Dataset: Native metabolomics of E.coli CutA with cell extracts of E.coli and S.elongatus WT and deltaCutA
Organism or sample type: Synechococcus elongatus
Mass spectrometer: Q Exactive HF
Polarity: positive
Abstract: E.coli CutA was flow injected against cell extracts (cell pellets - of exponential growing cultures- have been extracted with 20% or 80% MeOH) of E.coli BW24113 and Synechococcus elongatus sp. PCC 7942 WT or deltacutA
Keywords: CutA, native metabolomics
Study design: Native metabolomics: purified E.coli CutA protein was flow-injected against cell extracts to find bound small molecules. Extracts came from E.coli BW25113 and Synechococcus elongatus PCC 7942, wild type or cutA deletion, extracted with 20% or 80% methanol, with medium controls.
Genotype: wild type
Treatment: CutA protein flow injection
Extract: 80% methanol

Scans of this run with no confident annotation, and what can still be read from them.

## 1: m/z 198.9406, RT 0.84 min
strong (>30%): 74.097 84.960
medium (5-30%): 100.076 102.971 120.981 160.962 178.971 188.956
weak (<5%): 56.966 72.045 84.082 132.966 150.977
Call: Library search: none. No confident formula.

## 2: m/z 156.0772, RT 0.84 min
strong (>30%): 110.072 [C5H8N3+ loss of CH2O2]
medium (5-30%): 95.061 [C5H7N2+ loss of CH3NO2] 156.077 [C6H10N3O2+ precursor]
weak (<5%): 74.097 83.061 [C4H7N2+ loss of C2H3NO2] 93.045 100.113 130.063 133.035 151.045
Call: Tentatively histidine, NC(Cc1c[nH]cn1)C(=O)O (C6H9N3O2, [M+H]+). Likely class: Carboxylic acids and derivatives.
Chance of each structure for C6H9N3O2 [M+H]+: histidine, NC(Cc1c[nH]cn1)C(=O)O, p=0.68; something else, p=0.32

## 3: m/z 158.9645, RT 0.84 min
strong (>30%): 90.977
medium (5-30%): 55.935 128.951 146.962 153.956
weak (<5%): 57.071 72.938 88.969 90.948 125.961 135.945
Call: Reads as inorganic or metal-containing ion.

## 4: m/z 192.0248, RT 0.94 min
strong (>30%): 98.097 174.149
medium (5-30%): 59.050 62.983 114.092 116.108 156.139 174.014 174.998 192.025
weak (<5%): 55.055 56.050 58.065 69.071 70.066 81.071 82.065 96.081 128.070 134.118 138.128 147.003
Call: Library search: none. No confident formula. Mass differences fit NH3 to 174.998, H2O to 174.014, C5H7NO3 to 62.983.

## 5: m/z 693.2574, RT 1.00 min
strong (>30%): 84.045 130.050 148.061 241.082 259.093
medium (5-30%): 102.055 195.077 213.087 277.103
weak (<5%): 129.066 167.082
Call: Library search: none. No confident formula. By mass alone: 130.050 C5H8NO3+, 102.055 C4H8NO2+, 84.045 C4H6NO+.

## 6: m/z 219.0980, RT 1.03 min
strong (>30%): 84.045 [C4H6NO+] 90.056 [C3H8NO2+] 130.050 [C5H8NO3+ loss of C3H7NO2] 156.066 [C7H10NO3+ loss of CH5NO2]
medium (5-30%): 102.056 [C4H8NO2+ (*CCC(N)C(=O)O)] 128.071 [C6H10NO2+ loss of C2H5NO3] 155.082 [C7H11N2O2+ loss of CH2O2 + H2O] 201.087 [C8H13N2O4+ loss of H2O] 202.072 [C8H12NO5+ loss of NH3] 219.098 [C8H15N2O5+ precursor]
weak (<5%): 56.050 85.029 144.041 148.061
Call: Likely gamma-glutamyl-beta-alanine, NC(CCC(=O)NCCC(=O)O)C(=O)O (C8H14N2O5, [M+H]+). Likely class: Carboxylic acids and derivatives.
Chance of each structure for C8H14N2O5 [M+H]+: gamma-glutamyl-beta-alanine, NC(CCC(=O)NCCC(=O)O)C(=O)O, p=0.76; CC(NC(=O)CCC(N)C(=O)O)C(=O)O, p=0.04; something else, p=0.20

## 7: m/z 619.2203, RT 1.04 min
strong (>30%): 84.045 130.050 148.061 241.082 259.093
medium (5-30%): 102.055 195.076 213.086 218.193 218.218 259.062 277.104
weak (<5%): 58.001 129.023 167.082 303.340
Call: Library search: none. No confident formula. By mass alone: 130.050 C5H8NO3+, 102.055 C4H8NO2+, 84.045 C4H6NO+.

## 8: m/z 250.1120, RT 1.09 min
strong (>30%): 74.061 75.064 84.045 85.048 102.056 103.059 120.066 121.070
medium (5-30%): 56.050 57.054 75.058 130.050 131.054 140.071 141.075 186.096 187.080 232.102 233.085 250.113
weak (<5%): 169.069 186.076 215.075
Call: Likely gamma-glutamylthreonine, CC(O)C(NC(=O)CCC(N)C(=O)O)C(=O)O (C9H16N2O6, [M+H]+). Likely class: Carboxylic acids and derivatives. The selected precursor is its M+1 isotope peak.

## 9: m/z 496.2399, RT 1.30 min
strong (>30%): 156.102 [C8H14NO2+]
medium (5-30%): 124.076 [C7H10NO+] 139.075 [C8H11O2+] 242.138 260.150 [C12H22NO5+]
weak (<5%): 76.106 96.081 [C6H10N+] 102.873 112.865 157.086 [C8H13O3+] 186.112
Call: Best ion formula, uncertain: C21H38NO12+. Likely class: Organooxygen compounds.

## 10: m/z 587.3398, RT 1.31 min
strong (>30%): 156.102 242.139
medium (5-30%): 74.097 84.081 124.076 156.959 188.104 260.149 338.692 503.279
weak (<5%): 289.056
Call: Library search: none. No confident formula. By mass alone: 156.102 C8H14NO2+, 84.081 C5H10N+.

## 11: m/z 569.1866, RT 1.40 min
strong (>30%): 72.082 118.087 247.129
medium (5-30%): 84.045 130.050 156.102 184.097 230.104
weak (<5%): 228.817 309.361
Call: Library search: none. No confident formula. By mass alone: 130.050 C5H8NO3+, 118.087 C5H12NO2+, 84.045 C4H6NO+, 72.082 C4H10N+.

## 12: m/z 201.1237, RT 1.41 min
strong (>30%): 72.082 [C4H10N+] 84.045 [C4H6NO+] 156.102 [C8H14NO2+ loss of CH3NO] 184.097 [C9H14NO3+ loss of NH3]
medium (5-30%): 56.050 [C3H6N+] 110.097 [C7H12N+ loss of C2H5NO3] 118.087 [C5H12NO2+ loss of C4H5NO] 138.092 [C8H12NO+ loss of CH5NO2]
weak (<5%): 55.055 85.029
Call: Tentatively 2-(4-aminobut-2-enoylamino)-3-methylbutanoic acid, CC(C)C(NC(=O)C=CCN)C(=O)O (C9H16N2O3, [M+H]+). Likely class: Carboxylic acids and derivatives.
Chance of each structure for C9H16N2O3 [M+H]+: 2-(4-aminobut-2-enoylamino)-3-methylbutanoic acid, CC(C)C(NC(=O)C=CCN)C(=O)O, p=0.55; CC=C(N)C(=O)NC(C(=O)O)C(C)C (in silico), p=0.06; something else, p=0.39

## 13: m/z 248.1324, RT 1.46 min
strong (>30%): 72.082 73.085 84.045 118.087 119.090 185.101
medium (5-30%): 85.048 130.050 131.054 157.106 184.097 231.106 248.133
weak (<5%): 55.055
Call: Tentatively gamma-glutamylvaline, CC(C)C(NC(=O)CCC(N)C(=O)O)C(=O)O (C10H18N2O5, [M+H]+). Likely class: Carboxylic acids and derivatives. The selected precursor is its M+1 isotope peak.

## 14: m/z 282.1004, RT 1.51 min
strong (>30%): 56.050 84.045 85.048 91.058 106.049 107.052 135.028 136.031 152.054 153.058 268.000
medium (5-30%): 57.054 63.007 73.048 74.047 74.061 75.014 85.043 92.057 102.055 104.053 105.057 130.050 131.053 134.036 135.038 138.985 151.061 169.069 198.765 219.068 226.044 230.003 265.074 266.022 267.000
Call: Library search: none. No confident formula. Mass differences fit NH3 to 265.074, C5H7NO3 to 153.058. By mass alone: 130.050 C5H8NO3+, 102.055 C4H8NO2+, 84.045 C4H6NO+, 74.061 C3H8NO+.

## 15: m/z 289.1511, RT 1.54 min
strong (>30%): 130.050 [C5H8NO3+] 172.072 [C6H10N3O3+] 184.097 [C9H14NO3+]
medium (5-30%): 72.081 [C4H10N+] 84.045 [C4H6NO+] 118.086 [C5H12NO2+] 154.061 [C6H8N3O2+] 156.102 190.082 230.102 289.151 [C11H21N4O5+ precursor]
weak (<5%): 60.056 62.885 97.090 234.998
Call: Likely formula C11H20N4O5 ([M+H]+, ion C11H21N4O5+). Likely class: Carboxylic acids and derivatives.

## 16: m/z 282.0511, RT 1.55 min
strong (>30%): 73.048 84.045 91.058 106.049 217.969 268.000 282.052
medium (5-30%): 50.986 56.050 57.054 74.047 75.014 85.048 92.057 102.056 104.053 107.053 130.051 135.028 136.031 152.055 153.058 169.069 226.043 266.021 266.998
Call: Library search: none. No confident formula. By mass alone: 130.051 C5H8NO3+, 102.056 C4H8NO2+, 84.045 C4H6NO+.
